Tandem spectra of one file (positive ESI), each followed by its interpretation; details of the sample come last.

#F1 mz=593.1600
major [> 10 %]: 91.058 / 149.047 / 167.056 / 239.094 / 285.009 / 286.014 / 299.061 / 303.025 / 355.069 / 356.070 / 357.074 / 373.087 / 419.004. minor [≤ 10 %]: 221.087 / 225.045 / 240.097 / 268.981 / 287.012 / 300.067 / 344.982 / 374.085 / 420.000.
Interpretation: Reads as siloxane background ion. Retention 0.3 min.

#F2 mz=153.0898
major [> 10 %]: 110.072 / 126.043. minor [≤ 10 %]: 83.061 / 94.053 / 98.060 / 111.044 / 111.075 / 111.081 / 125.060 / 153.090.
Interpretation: C9H13O2+; most likely C9H12O2 as [M+H]+. No structure assigned. Retention 0.3 min.

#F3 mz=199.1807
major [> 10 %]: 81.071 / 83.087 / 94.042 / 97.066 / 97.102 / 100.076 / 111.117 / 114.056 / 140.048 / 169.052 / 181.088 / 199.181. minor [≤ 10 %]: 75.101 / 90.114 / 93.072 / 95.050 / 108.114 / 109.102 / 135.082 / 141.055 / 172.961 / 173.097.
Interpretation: Tentative composition C11H23N2O+. Retention 0.4 min.
Assigned peaks: 94.042 = C6H6O+•; 95.050 = C6H7O+; 97.066 = C6H9O+; 97.102 = C7H13+; 100.076 = C5H10NO+; 109.102 = C8H13+; 111.117 = C8H15+; 199.181 = precursor

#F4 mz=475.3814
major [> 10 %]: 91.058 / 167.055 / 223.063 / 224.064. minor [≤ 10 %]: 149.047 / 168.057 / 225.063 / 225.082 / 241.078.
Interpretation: Reads as siloxane background ion. Retention 0.4 min.

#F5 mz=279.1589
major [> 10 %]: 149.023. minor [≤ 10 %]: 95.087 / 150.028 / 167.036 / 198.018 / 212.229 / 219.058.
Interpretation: Tentatively Dibutyl phthalate, CCCCOC(=O)c1ccccc1C(=O)OCCCC or a related isomer (C16H22O4, [M+H]+). A better scan would help confirm this. Retention 0.5 min.
Assigned peaks: 149.023 = C8H5O3+
Chance of each structure for C16H22O4 [M+H]+: 0.58 Dibutyl phthalate, CCCCOC(=O)c1ccccc1C(=O)OCCCC; 0.10 Diisobutyl phthalate, CC(C)COC(=O)c1ccccc1C(=O)OCC(C)C; 0.32 not listed

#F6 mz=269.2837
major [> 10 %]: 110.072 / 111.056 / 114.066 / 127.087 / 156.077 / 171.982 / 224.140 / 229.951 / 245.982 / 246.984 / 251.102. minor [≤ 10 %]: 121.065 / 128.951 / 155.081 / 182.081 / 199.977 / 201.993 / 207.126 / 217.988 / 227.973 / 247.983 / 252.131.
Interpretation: Ion formula C18H37O+; adduct and structure open. A better scan would help confirm this. Much of the strong signal is not assigned to this ion. Retention 0.5 min.

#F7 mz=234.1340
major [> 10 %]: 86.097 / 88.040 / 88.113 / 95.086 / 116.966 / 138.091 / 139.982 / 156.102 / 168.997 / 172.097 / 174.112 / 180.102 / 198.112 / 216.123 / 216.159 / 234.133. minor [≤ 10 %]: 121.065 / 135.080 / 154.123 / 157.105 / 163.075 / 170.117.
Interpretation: C10H20NO5+; most likely C10H19NO5 as [M+H]+. No structure assigned. Retention 0.5 min.
Assigned peaks: 86.097 = C5H12N+; 88.040 = C3H6NO2+; 88.113 = C5H14N+; 95.086 = C7H11+; 121.065 = C8H9O+; 135.080 = C9H11O+; 138.091 = C8H12NO+; 154.123 = C9H16NO+; 156.102 = C8H14NO2+; 163.075 = C10H11O2+; 170.117 = C9H16NO2+; 172.097 = C8H14NO3+; 174.112 = C8H16NO3+; 180.102 = C10H14NO2+; 198.112 = C10H16NO3+; 216.123 = C10H18NO4+; 234.133 = precursor

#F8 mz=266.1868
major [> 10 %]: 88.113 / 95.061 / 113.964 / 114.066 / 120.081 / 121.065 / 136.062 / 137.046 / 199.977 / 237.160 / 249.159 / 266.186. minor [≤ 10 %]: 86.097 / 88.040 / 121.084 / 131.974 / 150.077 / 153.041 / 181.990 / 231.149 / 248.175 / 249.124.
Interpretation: Candidate ion formulas, none certain: C14H24N3O2+ 0.80. The first would be C14H23N3O2 as [M+H]+. Assuming C14H24N3O2+: main product ions: 249.159 C14H21N2O2+, 248.175 C14H22N3O+, 237.160 C13H21N2O2+, 231.149 C14H19N2O+, 121.065 C8H9O+, 120.081 C8H10N+, 114.066 C4H8N3O+, 95.061 C5H7N2+, 88.113 C5H14N+, 88.040 C3H6NO2+, 86.097 C5H12N+. Retention 0.5 min.

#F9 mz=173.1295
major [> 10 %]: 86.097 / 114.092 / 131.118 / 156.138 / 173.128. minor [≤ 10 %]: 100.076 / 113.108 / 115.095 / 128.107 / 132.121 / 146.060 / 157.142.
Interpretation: By mass alone: 131.118 C6H15N2O+, 114.092 C6H12NO+, 113.108 C6H13N2+, 100.076 C5H10NO+, 86.097 C5H12N+. Possible markers: 86.097 (leucine or isoleucine immonium). Retention 0.5 min.

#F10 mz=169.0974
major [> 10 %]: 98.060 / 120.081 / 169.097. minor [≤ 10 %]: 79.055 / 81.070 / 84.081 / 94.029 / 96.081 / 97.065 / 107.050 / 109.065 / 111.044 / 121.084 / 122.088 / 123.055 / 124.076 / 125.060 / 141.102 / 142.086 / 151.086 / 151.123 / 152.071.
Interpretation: Tentative composition C8H13N2O2+. Retention 0.5 min.
Assigned peaks: 79.055 = C6H7+; 81.070 = C6H9+; 84.081 = C5H10N+; 94.029 = C5H4NO+; 96.081 = C6H10N+; 97.065 = C6H9O+; 98.060 = C5H8NO+; 107.050 = C7H7O+; 109.065 = C7H9O+; 111.044 = C6H7O2+; 123.055 = C6H7N2O+; 124.076 = C7H10NO+; 125.060 = C7H9O2+; 141.102 = C7H13N2O+; 142.086 = C7H12NO2+; 151.086 = C8H11N2O+; 152.071 = C8H10NO2+; 169.097 = precursor
Chance of each structure for C8H12N2O2 [M+H]+: 0.33 Cyclo(-Ala-Pro), CC1N=C(O)C2CCCN2C1=O; 0.67 not listed

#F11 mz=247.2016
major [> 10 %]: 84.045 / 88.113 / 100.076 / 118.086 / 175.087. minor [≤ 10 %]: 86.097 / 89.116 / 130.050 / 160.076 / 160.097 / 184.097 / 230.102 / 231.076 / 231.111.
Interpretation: By mass alone: 118.086 C5H12NO2+, 100.076 C5H10NO+, 88.113 C5H14N+. Candidate ion formulas, none certain: C12H27N2O3+ 0.43. Retention 0.5 min.

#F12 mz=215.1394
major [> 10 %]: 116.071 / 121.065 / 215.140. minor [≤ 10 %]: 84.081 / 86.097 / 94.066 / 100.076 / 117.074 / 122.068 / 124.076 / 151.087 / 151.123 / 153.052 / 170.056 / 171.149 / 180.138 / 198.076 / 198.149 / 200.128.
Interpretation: C10H19N2O3+; most likely C10H18N2O3 as [M+H]+. No structure assigned. Retention 0.5 min.
Assigned peaks: 86.097 = C5H12N+; 94.066 = C6H8N+; 100.076 = C5H10NO+; 116.071 = C5H10NO2+; 121.065 = C8H9O+; 215.140 = precursor

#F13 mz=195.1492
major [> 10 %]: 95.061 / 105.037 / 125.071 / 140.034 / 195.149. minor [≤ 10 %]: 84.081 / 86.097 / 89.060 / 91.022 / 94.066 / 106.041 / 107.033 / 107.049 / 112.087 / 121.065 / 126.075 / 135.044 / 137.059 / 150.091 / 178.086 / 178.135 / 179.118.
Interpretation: Tentative composition C11H19N2O+. This ion alone may not settle the call. Retention 0.5 min.
Assigned peaks: 84.081 = C5H10N+; 94.066 = C6H8N+; 95.061 = C5H7N2+; 121.065 = C8H9O+; 125.071 = C6H9N2O+; 150.091 = C9H12NO+; 179.118 = C10H15N2O+; 195.149 = precursor

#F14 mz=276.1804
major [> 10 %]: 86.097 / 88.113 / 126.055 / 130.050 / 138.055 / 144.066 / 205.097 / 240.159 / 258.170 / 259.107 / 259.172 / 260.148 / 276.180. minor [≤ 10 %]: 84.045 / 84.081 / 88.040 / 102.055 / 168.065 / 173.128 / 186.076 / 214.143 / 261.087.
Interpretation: Tentative composition C13H26NO5+. Retention 0.5 min.
Assigned peaks: 84.045 = C4H6NO+; 84.081 = C5H10N+; 86.097 = C5H12N+; 88.040 = C3H6NO2+; 88.113 = C5H14N+; 102.055 = C4H8NO2+; 126.055 = C6H8NO2+; 130.050 = C5H8NO3+; 138.055 = C7H8NO2+; 144.066 = C6H10NO3+; 214.143 = C11H20NO3+; 240.159 = C13H22NO3+; 258.170 = C13H24NO4+; 276.180 = precursor

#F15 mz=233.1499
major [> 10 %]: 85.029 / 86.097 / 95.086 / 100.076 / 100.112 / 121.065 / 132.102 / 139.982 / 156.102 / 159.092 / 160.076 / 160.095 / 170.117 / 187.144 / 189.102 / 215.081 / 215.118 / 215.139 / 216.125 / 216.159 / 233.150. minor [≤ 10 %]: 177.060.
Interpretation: Ion formula C10H21N2O4+; adduct and structure open. Retention 0.5 min.

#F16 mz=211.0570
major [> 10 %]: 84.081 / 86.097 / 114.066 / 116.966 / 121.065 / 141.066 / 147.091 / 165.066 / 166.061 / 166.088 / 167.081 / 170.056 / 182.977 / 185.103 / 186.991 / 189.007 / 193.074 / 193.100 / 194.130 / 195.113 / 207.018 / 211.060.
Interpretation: By mass alone: 141.066 C6H9N2O2+. Retention 0.6 min.

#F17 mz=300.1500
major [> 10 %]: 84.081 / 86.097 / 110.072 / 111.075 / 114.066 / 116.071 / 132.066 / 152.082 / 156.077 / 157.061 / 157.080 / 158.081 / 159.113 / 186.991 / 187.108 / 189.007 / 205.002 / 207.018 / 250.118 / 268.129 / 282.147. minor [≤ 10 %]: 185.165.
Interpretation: By mass alone: 156.077 C6H10N3O2+, 152.082 C7H10N3O+, 114.066 C4H8N3O+, 110.072 C5H8N3+, 86.097 C5H12N+, 84.081 C5H10N+. Possible markers: 110.072 (histidine immonium), 86.097 (leucine or isoleucine immonium). Retention 0.6 min.

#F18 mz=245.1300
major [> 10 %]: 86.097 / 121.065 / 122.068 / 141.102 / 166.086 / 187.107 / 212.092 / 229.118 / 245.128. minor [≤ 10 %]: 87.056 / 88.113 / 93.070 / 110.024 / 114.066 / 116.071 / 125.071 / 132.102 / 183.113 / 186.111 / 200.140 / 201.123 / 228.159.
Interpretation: By mass alone: 132.102 C6H14NO2+, 121.065 C8H9O+, 87.056 C3H7N2O+, 86.097 C5H12N+. Possible markers: 86.097 (leucine or isoleucine immonium). Retention 0.6 min.

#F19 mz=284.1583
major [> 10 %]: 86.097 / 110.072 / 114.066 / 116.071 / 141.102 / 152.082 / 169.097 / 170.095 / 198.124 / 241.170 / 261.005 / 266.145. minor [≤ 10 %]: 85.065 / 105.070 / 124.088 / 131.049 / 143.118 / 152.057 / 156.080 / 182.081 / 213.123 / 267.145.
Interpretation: By mass alone: 143.118 C7H15N2O+, 116.071 C5H10NO2+, 114.066 C4H8N3O+, 86.097 C5H12N+, 85.065 C5H9O+. Possible markers: 86.097 (leucine or isoleucine immonium). Candidate ion formulas, none certain: C11H23N3NaO4+ 0.12. Retention 0.6 min.

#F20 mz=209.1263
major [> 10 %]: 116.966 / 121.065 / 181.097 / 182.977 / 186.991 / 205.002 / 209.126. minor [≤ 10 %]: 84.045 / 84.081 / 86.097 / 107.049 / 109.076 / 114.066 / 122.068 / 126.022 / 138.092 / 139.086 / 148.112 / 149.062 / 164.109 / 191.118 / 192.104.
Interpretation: Tentative composition C9H18N2NaO2+. This ion alone may not settle the call. Retention 0.6 min.

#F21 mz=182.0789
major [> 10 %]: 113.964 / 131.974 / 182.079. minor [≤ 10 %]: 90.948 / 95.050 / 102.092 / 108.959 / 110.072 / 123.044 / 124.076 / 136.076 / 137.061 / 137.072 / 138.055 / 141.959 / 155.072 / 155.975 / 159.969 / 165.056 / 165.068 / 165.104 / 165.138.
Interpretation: Ion formula C7H13NNaO3+; adduct and structure open. This ion alone may not settle the call. Retention 0.6 min.

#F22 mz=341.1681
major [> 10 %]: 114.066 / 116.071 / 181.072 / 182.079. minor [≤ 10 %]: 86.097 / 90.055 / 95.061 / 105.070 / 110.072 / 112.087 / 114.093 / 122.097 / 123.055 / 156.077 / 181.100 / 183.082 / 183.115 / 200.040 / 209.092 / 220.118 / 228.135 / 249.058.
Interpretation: By mass alone: 122.097 C8H12N+, 116.071 C5H10NO2+, 114.066 C4H8N3O+, 110.072 C5H8N3+, 105.070 C8H9+, 86.097 C5H12N+. Retention 0.6 min.

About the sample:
Species named by the depositors: Homo sapiens
Mass spectrometer: Q Exactive
Preparation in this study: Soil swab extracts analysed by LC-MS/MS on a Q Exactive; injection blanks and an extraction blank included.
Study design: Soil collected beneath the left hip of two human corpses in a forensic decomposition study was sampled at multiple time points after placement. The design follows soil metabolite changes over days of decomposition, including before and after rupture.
Sample metadata: treatment: corpse decomposition; setting: pine forest; health: post rupture; time: 14 days since placement; material: soil beneath corpse left hip
Dataset: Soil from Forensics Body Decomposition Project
Tags: Corpse, Swab, Decomposition
Repository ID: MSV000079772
